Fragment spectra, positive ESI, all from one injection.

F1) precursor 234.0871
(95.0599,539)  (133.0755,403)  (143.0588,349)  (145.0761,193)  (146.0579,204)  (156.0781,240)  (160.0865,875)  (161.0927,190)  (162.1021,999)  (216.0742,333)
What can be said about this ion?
Ion C11H12N3O3+, likely [M+H]+ of C11H11N3O3; structure open. RT 75 s.

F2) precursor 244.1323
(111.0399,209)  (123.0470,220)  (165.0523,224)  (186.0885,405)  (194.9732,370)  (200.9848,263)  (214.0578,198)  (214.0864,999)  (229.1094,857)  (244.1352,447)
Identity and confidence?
Best ion formula, uncertain: C15H18NO2+. Some main peaks are unassigned, so the spectrum may be mixed. RT 95 s.

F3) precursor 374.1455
(111.0437,87)(C6H7O2+)  (123.0446,491)(C7H7O2+)  (124.0455,121)  (129.0609,62)  (129.1014,112)  (137.0587,139)(C8H9O2+)  (165.0535,999)(C9H9O3+)  (166.0612,122)(C9H10O3+•)  (221.0132,83)  (239.0141,83)
What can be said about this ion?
Best ion formula, uncertain: C16H24NO9+. A better scan would help confirm this. Confidence 0.79. RT 112 s.
Ranked candidates for C16H20O9 [M+NH4]+: O=C(CCc1ccc(O)c(O)c1)OC1CC(O)(C(=O)O)CC(O)C1O, p=10% | other, p=90%

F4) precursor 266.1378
(108.0443,108)(C6H6NO+)  (120.0792,124)  (134.0566,92)  (135.0444,273)(C8H7O2+)  (136.0750,90)(C8H10NO+)  (145.0271,178)(C9H5O2+)  (163.0379,841)(C9H7O3+)  (163.0652,98)  (164.0409,212)  (207.0657,999)(C11H11O4+ (C3H9N lost))
What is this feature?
Tentatively Caffeoylcholine, C[N+](C)(C)CCOC(=O)C=Cc1ccc(O)c(O)c1 (C14H20NO4, [M]+). Class: Cinnamic acids and derivatives. Confidence 0.64. RT 80 s.
Ranked candidates for C14H20NO4 [M]+: Caffeoylcholine, C[N+](C)(C)CCOC(=O)C=Cc1ccc(O)c(O)c1, p=64% | other, p=36%

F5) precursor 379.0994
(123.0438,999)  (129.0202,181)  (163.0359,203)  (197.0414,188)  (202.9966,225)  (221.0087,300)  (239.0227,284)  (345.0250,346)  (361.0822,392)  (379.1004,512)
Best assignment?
No confident match or formula. RT 110 s.

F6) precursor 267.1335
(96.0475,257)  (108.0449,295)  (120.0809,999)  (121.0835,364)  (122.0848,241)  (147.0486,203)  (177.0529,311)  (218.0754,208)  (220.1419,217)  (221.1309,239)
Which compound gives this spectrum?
Best ion formula, uncertain: C13H19N2O4+. Some main peaks are unassigned, so the spectrum may be mixed. RT 96 s.

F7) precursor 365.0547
(140.9994,127)(C6H5O2S+)  (165.0540,499)(C9H9O3+)  (184.0052,213)(C7H6NO3S+)  (185.0118,441)  (197.0261,140)(C9H9O3S+)  (272.0558,160)  (305.0333,999)(C12H9N4O4S+ (C2H4O2 lost))  (306.0357,133)  (319.0516,188)  (347.0419,250)(C14H11N4O5S+ (H2O lost))
What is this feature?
Ion C14H13N4O6S+, likely [M+H]+ of C14H12N4O6S; structure open. Confidence 0.74. RT 95 s.

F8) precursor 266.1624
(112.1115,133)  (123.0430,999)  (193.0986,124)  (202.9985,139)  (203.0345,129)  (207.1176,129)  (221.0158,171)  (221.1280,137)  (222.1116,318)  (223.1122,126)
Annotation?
Small ions: 112.1115 C7H14N+. RT 121 s.

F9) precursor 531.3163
(145.0300,166)  (163.0381,886)(C9H7O3+)  (165.0501,202)(C4H9N2O5+)  (166.0566,136)  (222.1117,999)(C12H16NO3+)  (255.0651,163)  (283.0608,171)  (293.1851,939)(C16H25N2O3+)  (294.1857,181)  (531.3173,389)(C28H43N4O6+ precursor)
Annotation?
Tentatively Kukoamine A, O=C(CCc1ccc(O)c(O)c1)NCCCNCCCCNCCCNC(=O)CCc1ccc(O)c(O)c1 (C28H42N4O6, [M+H]+). Confidence 0.56. RT 129 s.
Ranked candidates for C28H42N4O6 [M+H]+: Kukoamine A, O=C(CCc1ccc(O)c(O)c1)NCCCNCCCCNCCCNC(=O)CCc1ccc(O)c(O)c1, p=56% | Kukoamine B, NCCCN(CCCCNCCCNC(=O)CCc1ccc(O)c(O)c1)C(=O)CCc1ccc(O)c(O)c1, p=19% | Kukoamine D, NCCCNCCCCN(CCCNC(=O)CCc1ccc(O)c(O)c1)C(=O)CCc1ccc(O)c(O)c1, p=7% | Kukoamine C, NCCCN(CCCCN(CCCN)C(=O)CCc1ccc(O)c(O)c1)C(=O)CCc1ccc(O)c(O)c1, p=7% | other, p=11%

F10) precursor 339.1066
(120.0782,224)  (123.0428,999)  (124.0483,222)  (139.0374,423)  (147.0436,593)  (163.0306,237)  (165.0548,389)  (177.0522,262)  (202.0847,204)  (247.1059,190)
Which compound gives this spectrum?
Best ion formula, uncertain: C16H19O8+. A better scan would help confirm this. Some main peaks are unassigned, so the spectrum may be mixed. RT 87 s.

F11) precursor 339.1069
(95.0504,101)  (123.0435,999)(C7H7O2+)  (124.0466,209)  (136.0724,157)  (139.0391,133)(C7H7O3+)  (146.0607,101)  (147.0426,215)  (165.0544,119)(C9H9O3+)  (188.0673,109)  (207.1052,114)
Annotation?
Best ion formula, uncertain: C16H19O8+. Confidence 0.84. RT 89 s.

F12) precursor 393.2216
(150.0900,485)(C9H12NO+)  (164.1070,596)(C10H14NO+)  (205.1022,263)  (212.1260,285)  (216.1221,529)(C10H18NO4+)  (230.1376,999)(C11H20NO4+)  (307.1613,346)  (309.1774,405)  (355.1861,348)  (357.2000,288)(C17H29N2O6+ (2 H2O lost))
Identity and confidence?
Ion C17H33N2O8+, likely [M+H]+ of C17H32N2O8; structure open. Class: Carboxylic acids and derivatives. A better scan would help confirm this. Confidence 0.87. RT 77 s.

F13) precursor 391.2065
(150.0900,216)(C9H12NO+)  (163.0409,227)  (216.1235,525)(C10H18NO4+)  (230.1373,999)(C11H20NO4+)  (307.1662,337)(C16H23N2O4+ (CH8O4 lost))  (308.1681,216)(C13H26NO7+ (C4H5NO lost))  (309.1799,559)(C16H25N2O4+ (CH6O4 lost))  (355.1876,249)  (357.1970,255)  (373.1947,380)(C17H29N2O7+ (H2O lost))
What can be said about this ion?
Ion C17H31N2O8+, likely [M+H]+ of C17H30N2O8; structure open. Class: Carboxylic acids and derivatives. A better scan would help confirm this. Confidence 0.83. RT 76 s.
Ranked candidates for C17H30N2O8 [M+H]+: CC(C)CC(NCC(=O)C(O)C(O)C(O)CO)C(=O)N1CCCC1C(=O)O (in silico), p=14% | other, p=86%

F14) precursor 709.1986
(163.0393,312)(C9H7O3+)  (165.0546,999)(C9H9O3+)  (217.0695,347)(C9H13O6+)  (255.0638,660)(C15H11O4+)  (283.0608,726)(C16H11O5+)  (284.0667,321)  (301.0714,373)(C16H13O6+)  (325.0696,769)(C18H13O6+)  (343.0789,260)(C18H15O7+)  (344.0803,215)
Annotation?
Best ion formula, uncertain: C32H37O18+. Confidence 0.54. RT 136 s.

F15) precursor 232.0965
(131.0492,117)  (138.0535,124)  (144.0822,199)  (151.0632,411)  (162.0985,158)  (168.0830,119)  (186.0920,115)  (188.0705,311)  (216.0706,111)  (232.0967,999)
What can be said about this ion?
Best ion formula, uncertain: C13H14NO3+. RT 86 s.

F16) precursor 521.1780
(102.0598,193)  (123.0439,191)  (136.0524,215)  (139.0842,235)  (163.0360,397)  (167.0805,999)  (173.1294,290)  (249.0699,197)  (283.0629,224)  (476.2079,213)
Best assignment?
Small ions: 123.0439 C7H7O2+. RT 116 s.

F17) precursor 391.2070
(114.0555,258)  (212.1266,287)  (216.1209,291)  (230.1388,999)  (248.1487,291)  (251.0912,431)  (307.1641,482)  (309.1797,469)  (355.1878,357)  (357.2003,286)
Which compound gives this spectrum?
Composition C17H31N2O8+; not identified further. A better scan would help confirm this. RT 80 s.

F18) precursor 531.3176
(123.0443,438)(C7H7O2+)  (163.0383,965)(C9H7O3+)  (164.0388,346)  (165.0547,368)(C9H9O3+)  (213.1259,454)(C15H17O+)  (222.1117,999)(C12H16NO3+)  (283.0588,344)  (293.1863,951)(C16H25N2O3+)  (325.0670,298)  (531.3105,495)(C28H43N4O6+ precursor)
Which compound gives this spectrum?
Tentatively Kukoamine A, O=C(CCc1ccc(O)c(O)c1)NCCCNCCCCNCCCNC(=O)CCc1ccc(O)c(O)c1 (C28H42N4O6, [M+H]+). Confidence 0.56. RT 126 s.
Ranked candidates for C28H42N4O6 [M+H]+: Kukoamine A, O=C(CCc1ccc(O)c(O)c1)NCCCNCCCCNCCCNC(=O)CCc1ccc(O)c(O)c1, p=56% | Kukoamine B, NCCCN(CCCCNCCCNC(=O)CCc1ccc(O)c(O)c1)C(=O)CCc1ccc(O)c(O)c1, p=5% | other, p=39%

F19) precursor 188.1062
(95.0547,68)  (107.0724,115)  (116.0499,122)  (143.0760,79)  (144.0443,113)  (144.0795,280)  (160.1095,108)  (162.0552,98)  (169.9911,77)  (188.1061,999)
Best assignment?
Ion C12H14NO+, likely [M+H]+ of C12H13NO; structure open. RT 88 s.

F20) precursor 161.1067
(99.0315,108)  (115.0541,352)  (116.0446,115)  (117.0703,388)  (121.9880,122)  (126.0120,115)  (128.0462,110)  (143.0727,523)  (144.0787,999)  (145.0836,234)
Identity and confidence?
Composition C10H13N2+; not identified further. A better scan would help confirm this. RT 87 s.

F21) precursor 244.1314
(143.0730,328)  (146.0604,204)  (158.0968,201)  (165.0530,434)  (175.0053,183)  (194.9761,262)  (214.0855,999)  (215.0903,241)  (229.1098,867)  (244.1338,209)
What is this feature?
Best ion formula, uncertain: C15H18NO2+. A better scan would help confirm this. Some main peaks are unassigned, so the spectrum may be mixed. RT 97 s.

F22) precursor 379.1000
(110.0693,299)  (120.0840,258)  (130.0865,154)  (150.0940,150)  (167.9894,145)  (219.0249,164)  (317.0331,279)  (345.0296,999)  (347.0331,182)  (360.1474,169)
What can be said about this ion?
Small ions: 130.0865 C6H12NO2+. RT 81 s.

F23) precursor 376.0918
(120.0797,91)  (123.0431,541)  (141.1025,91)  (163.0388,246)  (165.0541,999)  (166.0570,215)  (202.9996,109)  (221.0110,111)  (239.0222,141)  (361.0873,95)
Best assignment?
Small ions: 141.1025 C7H13N2O+, 120.0797 C8H10N+. Ranked ion formulas (unconfirmed): C12H18N5O7S+ (96% of fragment height). RT 139 s.

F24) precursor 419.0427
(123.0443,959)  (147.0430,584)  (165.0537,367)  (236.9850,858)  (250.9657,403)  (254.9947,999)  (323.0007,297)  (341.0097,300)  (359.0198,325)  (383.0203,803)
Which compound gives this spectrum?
Precursor loses 2 H2O to 383.0203, C2H4O2 to 359.0198. Small ions: 123.0443 C7H7O2+. RT 102 s.

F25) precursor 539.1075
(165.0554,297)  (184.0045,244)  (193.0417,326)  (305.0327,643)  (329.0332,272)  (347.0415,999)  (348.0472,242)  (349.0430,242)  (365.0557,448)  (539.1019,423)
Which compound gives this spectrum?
Not annotated. RT 88 s.

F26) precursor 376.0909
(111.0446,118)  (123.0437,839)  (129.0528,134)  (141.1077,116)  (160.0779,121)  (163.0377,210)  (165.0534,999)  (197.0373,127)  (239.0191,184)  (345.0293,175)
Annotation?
Small ions: 111.0446 C6H7O2+. RT 105 s.

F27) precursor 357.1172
(111.0433,77)(C6H7O2+)  (123.0439,812)(C7H7O2+)  (124.0475,64)  (135.0432,44)(C8H7O2+)  (137.0584,81)(C8H9O2+)  (139.0378,40)  (145.0279,63)(C9H5O2+)  (163.0386,287)(C9H7O3+)  (165.0541,999)(C9H9O3+)  (166.0567,109)
Identity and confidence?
[M+H]+ of C16H20O9; a weak lead is O=C(CCc1ccc(O)c(O)c1)OC1CC(O)(C(=O)O)CC(O)C1O or something close to it. Confidence 0.51. RT 120 s.
Ranked candidates for C16H20O9 [M+H]+: O=C(CCc1ccc(O)c(O)c1)OC1CC(O)(C(=O)O)CC(O)C1O, p=20% | O=C(CCc1ccc(O)c(O)c1)OC1C(O)CC(O)(C(=O)O)CC1O (in silico), p=3% | other, p=77%

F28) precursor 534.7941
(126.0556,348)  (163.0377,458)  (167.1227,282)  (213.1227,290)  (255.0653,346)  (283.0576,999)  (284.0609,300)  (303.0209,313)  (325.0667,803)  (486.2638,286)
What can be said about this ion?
Small ions: 126.0556 C6H8NO2+. RT 133 s.

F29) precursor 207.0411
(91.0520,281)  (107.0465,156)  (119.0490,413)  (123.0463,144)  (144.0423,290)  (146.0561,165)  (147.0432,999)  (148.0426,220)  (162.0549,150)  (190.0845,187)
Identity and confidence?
Best ion formula, uncertain: C9H12KO3+. Some main peaks are unassigned, so the spectrum may be mixed. RT 135 s.

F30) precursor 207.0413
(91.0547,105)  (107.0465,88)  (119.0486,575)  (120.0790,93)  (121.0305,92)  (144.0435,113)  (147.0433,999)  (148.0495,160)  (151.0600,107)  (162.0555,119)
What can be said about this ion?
Not annotated. RT 138 s.

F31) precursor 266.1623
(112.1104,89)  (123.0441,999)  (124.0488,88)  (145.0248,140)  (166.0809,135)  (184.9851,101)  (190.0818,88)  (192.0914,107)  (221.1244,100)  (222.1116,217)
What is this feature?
Unassigned. RT 125 s.

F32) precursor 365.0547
(163.0389,175)(C9H7O3+)  (165.0535,999)(C9H9O3+)  (184.0057,233)(C7H6NO3S+)  (185.0113,622)  (197.0279,209)(C12H7NS+•)  (272.0516,308)(C12H8N4O4+•)  (305.0339,967)(C12H9N4O4S+ (C2H4O2 lost))  (306.0353,198)  (329.0364,147)  (347.0450,276)(C14H11N4O5S+ (H2O lost))
Identity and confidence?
Ion C14H13N4O6S+, likely [M+H]+ of C14H12N4O6S; structure open. Confidence 0.73. RT 126 s.

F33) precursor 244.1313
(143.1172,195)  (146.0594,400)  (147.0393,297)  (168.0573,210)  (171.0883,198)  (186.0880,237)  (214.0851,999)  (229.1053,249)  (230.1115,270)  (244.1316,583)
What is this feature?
Best ion formula, uncertain: C15H18NO2+. A better scan would help confirm this. Some main peaks are unassigned, so the spectrum may be mixed. RT 83 s.

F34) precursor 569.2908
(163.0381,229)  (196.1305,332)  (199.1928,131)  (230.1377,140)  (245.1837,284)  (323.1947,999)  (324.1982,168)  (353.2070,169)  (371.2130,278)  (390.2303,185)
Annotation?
Precursor loses C12H20O10 to 245.1837. RT 141 s.

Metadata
Organisms in the study include: Homo sapiens, Rattus norvegicus
MS platform: maXis
Preparation in this study: Stool extracts, C18 reversed-phase UHPLC, Bruker maXis Impact QTOF, positive polarity LC-MS/MS.
This injection: method: C18 RP-UHPLC, positive mode, Bruker maXis Impact; material: stool
Data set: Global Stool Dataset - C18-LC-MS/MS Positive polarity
Keywords: Stool
